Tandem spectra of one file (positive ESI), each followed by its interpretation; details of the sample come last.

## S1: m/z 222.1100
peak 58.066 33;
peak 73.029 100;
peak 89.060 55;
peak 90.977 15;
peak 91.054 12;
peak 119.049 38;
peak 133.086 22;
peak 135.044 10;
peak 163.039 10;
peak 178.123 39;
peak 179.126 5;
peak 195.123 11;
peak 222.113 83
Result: C12H16NO3+; most likely C12H15NO3 as [M+H]+. No structure assigned. Confidence 0.88. Eluted at 0.1 min.
Peak formulas, by exact mass: 58.066 = C3H8N+ loss of C9H8O3 | 73.029 = C3H5O2+ loss of C9H11NO | 91.054 = C7H7+ loss of C5H9NO3 | 119.049 = C8H7O+ loss of C4H9NO2 | 135.044 = C8H7O2+ loss of C4H9NO | 163.039 = C9H7O3+ loss of C3H9N | 178.123 = C11H16NO+ loss of CO2 | 222.113 = C12H16NO3+ precursor

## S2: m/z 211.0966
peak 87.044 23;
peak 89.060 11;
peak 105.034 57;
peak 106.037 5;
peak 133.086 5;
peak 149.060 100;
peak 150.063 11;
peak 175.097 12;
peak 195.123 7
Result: [M+H]+ of C11H14O4; a weak lead is 2-(2-Hydroxyethoxy)ethyl benzoate, O=C(OCCOCCO)c1ccccc1 or something close to it. Likely class: Benzene and substituted derivatives. Confidence 0.52. Eluted at 0.1 min.
Peak formulas, by exact mass: 87.044 = C4H7O2+ loss of C7H8O2 | 89.060 = C4H9O2+ loss of C7H6O2 | 105.034 = C7H5O+ loss of C4H10O3 | 149.060 = C9H9O2+ loss of C2H6O2
Chance of each structure for C11H14O4 [M+H]+: 2-(2-Hydroxyethoxy)ethyl benzoate, O=C(OCCOCCO)c1ccccc1 0.43 | not listed 0.57

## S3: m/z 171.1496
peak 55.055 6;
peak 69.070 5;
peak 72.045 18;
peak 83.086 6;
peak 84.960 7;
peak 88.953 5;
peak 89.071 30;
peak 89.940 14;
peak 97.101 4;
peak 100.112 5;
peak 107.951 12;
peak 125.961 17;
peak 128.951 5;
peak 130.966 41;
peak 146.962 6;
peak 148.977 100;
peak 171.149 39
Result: Ion formula probably C9H19N2O+. Some main peaks are unassigned, so the spectrum may be mixed. Eluted at 0.1 min.

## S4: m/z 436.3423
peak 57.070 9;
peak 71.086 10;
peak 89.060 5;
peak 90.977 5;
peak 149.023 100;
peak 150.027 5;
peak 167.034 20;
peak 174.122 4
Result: C26H46NO4+; most likely C26H42O4 as [M+NH4]+. No structure assigned. Likely class: Benzene and substituted derivatives. Confidence 0.92. Eluted at 0.1 min.
Peak formulas, by exact mass: 57.070 = C4H9+ | 71.086 = C5H11+ | 149.023 = C8H5O3+ | 167.034 = C8H7O4+
Chance of each structure for C26H42O4 [M+NH4]+: Dinonyl phthalate, CCCCCCCCCOC(=O)c1ccccc1C(=O)OCCCCCCCCC 0.11 | Octyl decyl phthalate, CCCCCCCCCCOC(=O)c1ccccc1C(=O)OCCCCCCCC 0.05 | 1-O-heptyl 2-O-undecyl benzene-1,2-dicarboxylate, CCCCCCCCCCCOC(=O)c1ccccc1C(=O)OCCCCCCC 0.04 | bis(2-ethylheptyl) benzene-1,2-dicarboxylate, CCCCCC(CC)COC(=O)c1ccccc1C(=O)OCC(CC)CCCCC 0.03 | not listed 0.77

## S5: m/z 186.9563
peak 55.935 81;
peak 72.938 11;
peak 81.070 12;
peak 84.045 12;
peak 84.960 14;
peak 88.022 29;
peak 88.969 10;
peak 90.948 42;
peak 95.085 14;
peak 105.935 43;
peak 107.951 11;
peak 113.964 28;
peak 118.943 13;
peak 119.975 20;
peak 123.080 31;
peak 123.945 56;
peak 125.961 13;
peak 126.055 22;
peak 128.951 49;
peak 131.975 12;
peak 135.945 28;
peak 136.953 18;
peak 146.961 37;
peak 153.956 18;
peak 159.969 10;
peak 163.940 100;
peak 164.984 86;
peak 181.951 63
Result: Reads as inorganic or metal-containing ion. Confidence 0.80. Eluted at 0.1 min.

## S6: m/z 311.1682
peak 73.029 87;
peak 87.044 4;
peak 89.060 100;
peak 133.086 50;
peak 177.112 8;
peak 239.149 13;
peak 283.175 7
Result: [M+H]+ of C13H26O8; a weak lead is O=COCCOCCOCCOCCOCCOCCO or something close to it. Likely class: Carboxylic acids and derivatives. Confidence 0.52. Eluted at 0.1 min.
Peak formulas, by exact mass: 73.029 = C3H5O2+ | 87.044 = C4H7O2+ | 89.060 = C4H9O2+ | 133.086 = C6H13O3+ loss of C7H14O5 | 177.112 = C8H17O4+ loss of C5H10O4 | 239.149 = C10H23O6+ loss of C3H4O2 | 283.175 = C12H27O7+ loss of CO
Chance of each structure for C13H26O8 [M+H]+: O=COCCOCCOCCOCCOCCOCCO 0.41 | O=C(O)CCOCCOCCOCCOCCOCCO 0.03 | not listed 0.56

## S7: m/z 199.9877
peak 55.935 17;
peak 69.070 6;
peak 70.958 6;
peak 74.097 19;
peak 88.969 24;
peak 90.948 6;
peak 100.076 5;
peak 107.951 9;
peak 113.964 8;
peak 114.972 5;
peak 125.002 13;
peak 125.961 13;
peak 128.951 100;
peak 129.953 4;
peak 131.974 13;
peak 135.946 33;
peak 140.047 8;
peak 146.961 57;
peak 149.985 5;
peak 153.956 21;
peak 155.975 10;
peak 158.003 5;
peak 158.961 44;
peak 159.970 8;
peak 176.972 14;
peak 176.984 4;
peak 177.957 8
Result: Reads as inorganic or metal-containing ion. Confidence 0.80. Eluted at 0.1 min.

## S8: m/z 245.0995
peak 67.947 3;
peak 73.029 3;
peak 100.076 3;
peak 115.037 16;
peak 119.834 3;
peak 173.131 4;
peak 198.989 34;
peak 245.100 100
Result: C9H18NaO6+; most likely C9H18O6 as [M+Na]+. No structure assigned. Eluted at 0.2 min.

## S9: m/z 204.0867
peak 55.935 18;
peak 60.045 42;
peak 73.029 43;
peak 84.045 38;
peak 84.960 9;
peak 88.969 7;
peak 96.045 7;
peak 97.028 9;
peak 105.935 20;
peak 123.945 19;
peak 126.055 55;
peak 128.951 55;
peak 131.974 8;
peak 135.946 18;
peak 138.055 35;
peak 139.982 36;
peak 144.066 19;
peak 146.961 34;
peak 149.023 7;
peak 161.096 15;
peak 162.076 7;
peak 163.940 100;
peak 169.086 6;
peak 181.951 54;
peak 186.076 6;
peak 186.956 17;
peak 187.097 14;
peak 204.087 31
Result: Composition C8H14NO5+; not identified further. A better scan would help confirm this. Some main peaks are unassigned, so the spectrum may be mixed. Eluted at 0.2 min.

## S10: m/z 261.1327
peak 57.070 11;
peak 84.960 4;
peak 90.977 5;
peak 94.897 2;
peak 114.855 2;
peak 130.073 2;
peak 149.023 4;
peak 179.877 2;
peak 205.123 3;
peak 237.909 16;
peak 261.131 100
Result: Ion formula probably C10H22NaO6+. Another ion of the same compound would help confirm this. Eluted at 0.2 min.

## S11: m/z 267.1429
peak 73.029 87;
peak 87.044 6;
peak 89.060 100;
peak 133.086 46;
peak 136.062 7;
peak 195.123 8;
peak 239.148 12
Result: C11H23O7+; most likely C11H22O7 as [M+H]+. No structure assigned. A better scan would help confirm this. Confidence 0.83. Eluted at 0.2 min.
Peak formulas, by exact mass: 73.029 = C3H5O2+ loss of C8H18O5 | 87.044 = C4H7O2+ loss of C7H16O5 | 89.060 = C4H9O2+ loss of C7H14O5 | 133.086 = C6H13O3+ loss of C5H10O4 | 195.123 = C8H19O5+ loss of C3H4O2 | 239.148 = C10H23O6+ loss of CO
Chance of each structure for C11H22O7 [M+H]+: O=COCCOCCOCCOCCOCCO (in silico) 0.18 | not listed 0.82

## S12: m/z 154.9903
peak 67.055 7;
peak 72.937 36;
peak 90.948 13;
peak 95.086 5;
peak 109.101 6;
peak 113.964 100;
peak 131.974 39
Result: Reads as inorganic or metal-containing ion. Confidence 0.80. Eluted at 0.2 min.

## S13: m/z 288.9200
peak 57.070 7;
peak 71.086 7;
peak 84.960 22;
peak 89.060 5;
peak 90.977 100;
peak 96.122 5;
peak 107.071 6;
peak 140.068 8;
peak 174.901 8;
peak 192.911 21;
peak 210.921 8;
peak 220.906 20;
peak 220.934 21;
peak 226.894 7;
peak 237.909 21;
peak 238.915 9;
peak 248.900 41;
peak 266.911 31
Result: Reads as inorganic or metal-containing ion. Confidence 0.80. Eluted at 0.2 min.

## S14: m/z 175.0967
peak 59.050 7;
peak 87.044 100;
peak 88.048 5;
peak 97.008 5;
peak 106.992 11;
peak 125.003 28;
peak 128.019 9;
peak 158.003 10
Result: C8H15O4+; most likely C8H14O4 as [M+H]+. No structure assigned. Confidence 0.81. Eluted at 0.2 min.
Peak formulas, by exact mass: 59.050 = C3H7O+ loss of C5H8O3 | 87.044 = C4H7O2+ loss of C4H8O2
Chance of each structure for C8H14O4 [M+H]+: Fructone, CCOC(=O)CC1(C)OCCO1 0.32 | not listed 0.68

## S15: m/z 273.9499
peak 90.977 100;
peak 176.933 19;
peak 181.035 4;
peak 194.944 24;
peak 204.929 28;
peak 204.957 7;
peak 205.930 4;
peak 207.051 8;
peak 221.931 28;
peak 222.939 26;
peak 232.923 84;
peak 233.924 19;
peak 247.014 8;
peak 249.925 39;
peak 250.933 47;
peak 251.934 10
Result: Reads as inorganic or metal-containing ion. Confidence 0.80. Eluted at 0.2 min.

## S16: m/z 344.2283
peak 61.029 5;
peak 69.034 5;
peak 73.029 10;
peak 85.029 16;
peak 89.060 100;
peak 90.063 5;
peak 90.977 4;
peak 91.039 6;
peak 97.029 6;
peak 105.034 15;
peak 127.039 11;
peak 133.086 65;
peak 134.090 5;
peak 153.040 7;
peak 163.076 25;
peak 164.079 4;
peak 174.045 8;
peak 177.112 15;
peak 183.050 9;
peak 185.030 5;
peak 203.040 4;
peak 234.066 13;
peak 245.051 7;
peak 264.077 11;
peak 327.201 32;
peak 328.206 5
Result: [M+NH4]+ of C14H30O8, probably heptaethylene glycol, OCCOCCOCCOCCOCCOCCOCCO. Likely class: Organooxygen compounds. Confidence 0.80. Eluted at 0.2 min.
Peak formulas, by exact mass: 61.029 = C2H5O2+ | 69.034 = C4H5O+ | 73.029 = C3H5O2+ | 85.029 = C4H5O2+ | 89.060 = C4H9O2+ from *CCOCCO | 91.039 = C3H7O3+ | 97.029 = C5H5O2+ | 105.034 = C7H5O+ | 127.039 = C6H7O3+ | 133.086 = C6H13O3+ from *CCOCCOCCO | 153.040 = C4H9O6+ loss of C10H25NO2 | 163.076 = C10H11O2+ loss of C4H23NO6 | 177.112 = C8H17O4+ from *CCOCCOCCOCCO | 183.050 = C5H11O7+ loss of C9H23NO | 185.030 = C4H9O8+ loss of C10H25N | 327.201 = C14H31O8+ loss of NH3
Chance of each structure for C14H30O8 [M+NH4]+: heptaethylene glycol, OCCOCCOCCOCCOCCOCCOCCO 0.80 | not listed 0.20

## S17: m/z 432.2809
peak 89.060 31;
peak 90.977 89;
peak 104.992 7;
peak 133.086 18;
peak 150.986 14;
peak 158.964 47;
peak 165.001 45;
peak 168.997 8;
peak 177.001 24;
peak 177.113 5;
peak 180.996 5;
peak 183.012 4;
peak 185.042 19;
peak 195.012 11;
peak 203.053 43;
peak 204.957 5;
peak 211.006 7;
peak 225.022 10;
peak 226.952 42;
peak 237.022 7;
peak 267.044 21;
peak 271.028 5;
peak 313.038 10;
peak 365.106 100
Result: Composition C18H42NO10+; not identified further. Some main peaks are unassigned, so the spectrum may be mixed. Eluted at 0.2 min.

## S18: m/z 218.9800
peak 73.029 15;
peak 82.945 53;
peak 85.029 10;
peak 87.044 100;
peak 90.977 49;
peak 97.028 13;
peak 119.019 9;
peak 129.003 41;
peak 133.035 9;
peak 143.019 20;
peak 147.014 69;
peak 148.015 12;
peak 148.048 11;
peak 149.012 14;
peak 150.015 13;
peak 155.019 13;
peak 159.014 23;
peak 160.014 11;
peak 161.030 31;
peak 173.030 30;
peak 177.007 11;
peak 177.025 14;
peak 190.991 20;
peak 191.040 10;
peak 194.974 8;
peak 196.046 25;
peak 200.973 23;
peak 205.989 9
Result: Reads as inorganic or metal-containing ion. A better scan would help confirm this. Confidence 0.78. Eluted at 0.2 min.

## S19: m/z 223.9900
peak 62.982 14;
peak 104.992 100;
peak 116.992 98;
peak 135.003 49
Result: Reads as inorganic or metal-containing ion. A better scan would help confirm this. Confidence 0.62. Eluted at 0.3 min.

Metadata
Organism: Homo sapiens
MS platform: Q Exactive
Sample: time: day 6; material: feces; method: C18 reverse phase, positive ESI, Q Exactive; extract: ethanol-water (9:1)
Keywords: SEED, untargeted metabolomics, fecal
